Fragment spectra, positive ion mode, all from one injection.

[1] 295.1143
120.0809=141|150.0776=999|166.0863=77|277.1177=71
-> Fragments with one fitting formula: 150.0776 C6H8N5+. Formula candidates: C11H15N6O4+ (56% of fragment height). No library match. RT = 3.0 min

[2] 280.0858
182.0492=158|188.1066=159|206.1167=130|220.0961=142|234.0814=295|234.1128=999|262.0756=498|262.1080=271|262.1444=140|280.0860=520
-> Mass differences fit H2O to 262.0756, CH2O2 to 234.0814. No confident formula. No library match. RT = 4.9 min

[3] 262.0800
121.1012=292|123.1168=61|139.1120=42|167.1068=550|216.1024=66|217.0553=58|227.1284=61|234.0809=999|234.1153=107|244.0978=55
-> Likely metal adduct ion. RT = 6.1 min

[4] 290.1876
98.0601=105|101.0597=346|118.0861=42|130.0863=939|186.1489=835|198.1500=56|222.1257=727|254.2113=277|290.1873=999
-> Mass differences fit C5H8 to 222.1257. Fragments with one fitting formula: 130.0863 C6H12NO2+, 101.0597 C5H9O2+, 98.0601 C5H8NO+. Formula candidates: C14H29NO3P+ (81% of fragment height). The first would be C14H28NO3P as [M+H]+. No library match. RT = 6.3 min

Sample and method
Source given for the study: environmental samples
Instrument: Q Exactive
Method: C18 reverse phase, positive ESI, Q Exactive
Latitude and longitude as deposited: 34.85 N, 121.57 W
Extract: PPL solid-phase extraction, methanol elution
Material: seawater dissolved organic matter
Study: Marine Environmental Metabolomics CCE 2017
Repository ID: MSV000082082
